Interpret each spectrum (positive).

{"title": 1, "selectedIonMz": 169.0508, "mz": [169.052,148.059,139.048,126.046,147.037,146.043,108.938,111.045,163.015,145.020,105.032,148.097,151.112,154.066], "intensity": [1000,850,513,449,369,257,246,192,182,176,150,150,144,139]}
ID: Formula: undetermined. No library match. tR 138 s.

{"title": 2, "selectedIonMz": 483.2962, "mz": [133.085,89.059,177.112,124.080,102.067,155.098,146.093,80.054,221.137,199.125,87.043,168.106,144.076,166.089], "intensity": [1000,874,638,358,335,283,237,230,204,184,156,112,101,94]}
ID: Best ion formula, uncertain: C26H43O8+. Another ion of the same compound would help confirm this. Estimated probability 0.56. tR 243 s.
Assigned peaks: 87.043 C4H7O2+; 89.059 C4H9O2+

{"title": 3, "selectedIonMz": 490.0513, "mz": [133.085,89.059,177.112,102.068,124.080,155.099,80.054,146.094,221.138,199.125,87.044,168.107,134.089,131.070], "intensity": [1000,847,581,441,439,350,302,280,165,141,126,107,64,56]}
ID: By mass alone: 89.059 C4H9O2+, 87.044 C4H7O2+. Often a marker: 89.059 (polyethylene glycol unit); isomers are possible. Formula: undetermined. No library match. tR 245 s.

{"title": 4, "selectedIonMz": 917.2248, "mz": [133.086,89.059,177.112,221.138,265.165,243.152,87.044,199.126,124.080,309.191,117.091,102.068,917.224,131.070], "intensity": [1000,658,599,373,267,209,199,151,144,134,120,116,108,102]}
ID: By mass alone: 89.059 C4H9O2+, 87.044 C4H7O2+. Often a marker: 89.059 (polyethylene glycol unit); isomers are possible. Formula: undetermined. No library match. tR 257 s.

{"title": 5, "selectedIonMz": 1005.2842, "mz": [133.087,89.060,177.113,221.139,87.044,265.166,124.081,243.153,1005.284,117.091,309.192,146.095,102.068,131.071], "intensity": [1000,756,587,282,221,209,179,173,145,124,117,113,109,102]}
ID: By mass alone: 131.071 C6H11O3+, 117.091 C6H13O2+, 89.060 C4H9O2+, 87.044 C4H7O2+. Often a marker: 89.060 (polyethylene glycol unit); isomers are possible. Formula: undetermined. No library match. tR 261 s.

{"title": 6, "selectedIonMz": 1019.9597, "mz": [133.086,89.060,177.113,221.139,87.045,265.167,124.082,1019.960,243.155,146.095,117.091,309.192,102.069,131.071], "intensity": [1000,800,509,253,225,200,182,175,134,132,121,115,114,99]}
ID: By mass alone: 117.091 C6H13O2+, 89.060 C4H9O2+, 87.045 C4H7O2+. Often a marker: 89.060 (polyethylene glycol unit); isomers are possible. Formula: undetermined. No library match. tR 261 s.

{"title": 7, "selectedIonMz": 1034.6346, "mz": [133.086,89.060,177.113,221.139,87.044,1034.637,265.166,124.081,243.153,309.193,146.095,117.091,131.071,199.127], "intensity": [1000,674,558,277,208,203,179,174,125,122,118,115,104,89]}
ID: Best ion formula, uncertain: C45H96NO24+. Estimated probability 0.77. tR 262 s.
Assigned peaks: 87.044 C4H7O2+; 89.060 C4H9O2+; 117.091 C6H13O2+; 265.166 C15H23NO3+•; 309.193 C17H27NO4+•; 1034.637 precursor

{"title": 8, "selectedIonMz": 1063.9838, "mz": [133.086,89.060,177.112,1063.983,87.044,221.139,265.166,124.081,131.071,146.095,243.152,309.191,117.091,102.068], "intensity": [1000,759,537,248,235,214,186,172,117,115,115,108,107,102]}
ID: By mass alone: 131.071 C6H11O3+, 117.091 C6H13O2+, 89.060 C4H9O2+, 87.044 C4H7O2+. Often a marker: 89.060 (polyethylene glycol unit); isomers are possible. Formula: undetermined. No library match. tR 263 s.

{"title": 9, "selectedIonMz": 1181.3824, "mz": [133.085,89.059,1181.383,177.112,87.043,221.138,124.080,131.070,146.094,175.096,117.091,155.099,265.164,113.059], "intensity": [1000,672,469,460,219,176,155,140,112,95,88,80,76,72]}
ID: By mass alone: 89.059 C4H9O2+, 87.043 C4H7O2+. Often a marker: 89.059 (polyethylene glycol unit); isomers are possible. Formula: undetermined. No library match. tR 267 s.

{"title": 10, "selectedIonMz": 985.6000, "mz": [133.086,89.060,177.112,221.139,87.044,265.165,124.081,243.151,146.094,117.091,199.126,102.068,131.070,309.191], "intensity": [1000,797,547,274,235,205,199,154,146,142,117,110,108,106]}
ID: By mass alone: 89.060 C4H9O2+, 87.044 C4H7O2+. Often a marker: 89.060 (polyethylene glycol unit); isomers are possible. Formula: undetermined. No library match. tR 270 s.

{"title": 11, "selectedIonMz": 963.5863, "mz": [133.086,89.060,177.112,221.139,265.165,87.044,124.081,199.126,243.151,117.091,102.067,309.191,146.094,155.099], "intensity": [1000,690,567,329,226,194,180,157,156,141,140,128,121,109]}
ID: By mass alone: 89.060 C4H9O2+, 87.044 C4H7O2+. Often a marker: 89.060 (polyethylene glycol unit); isomers are possible. Formula: undetermined. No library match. tR 270 s.

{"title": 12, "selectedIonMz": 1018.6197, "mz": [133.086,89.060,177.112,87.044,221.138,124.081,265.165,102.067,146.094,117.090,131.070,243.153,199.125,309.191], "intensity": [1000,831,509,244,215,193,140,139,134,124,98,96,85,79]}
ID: By mass alone: 131.070 C6H11O3+, 89.060 C4H9O2+, 87.044 C4H7O2+. Often a marker: 89.060 (polyethylene glycol unit); isomers are possible. Formula: undetermined. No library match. tR 271 s.

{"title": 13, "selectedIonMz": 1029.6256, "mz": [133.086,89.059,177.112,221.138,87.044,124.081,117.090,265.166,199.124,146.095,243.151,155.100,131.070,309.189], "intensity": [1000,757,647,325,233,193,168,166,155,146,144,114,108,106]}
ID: By mass alone: 89.059 C4H9O2+, 87.044 C4H7O2+. Often a marker: 89.059 (polyethylene glycol unit); isomers are possible. Formula: undetermined. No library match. tR 272 s.

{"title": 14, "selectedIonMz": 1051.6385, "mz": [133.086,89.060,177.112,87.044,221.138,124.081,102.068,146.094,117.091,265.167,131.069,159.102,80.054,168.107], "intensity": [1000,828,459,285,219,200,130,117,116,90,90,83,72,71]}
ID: By mass alone: 89.060 C4H9O2+, 87.044 C4H7O2+. Often a marker: 89.060 (polyethylene glycol unit); isomers are possible. Formula: undetermined. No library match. tR 272 s.

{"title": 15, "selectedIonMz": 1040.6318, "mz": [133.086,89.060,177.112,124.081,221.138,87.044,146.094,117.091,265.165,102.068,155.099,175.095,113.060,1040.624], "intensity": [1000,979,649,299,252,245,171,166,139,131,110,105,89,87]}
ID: By mass alone: 113.060 C6H9O2+, 89.060 C4H9O2+, 87.044 C4H7O2+. Often a marker: 89.060 (polyethylene glycol unit); isomers are possible. Formula: undetermined. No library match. tR 273 s.

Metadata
Sample origin: Homo sapiens
MS platform: maXis impact HD
Material: stool (fecal swab)
Extract: 90% ethanol-water
Method: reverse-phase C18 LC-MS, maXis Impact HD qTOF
Study: American Gut Phase 1 - Metabolomics
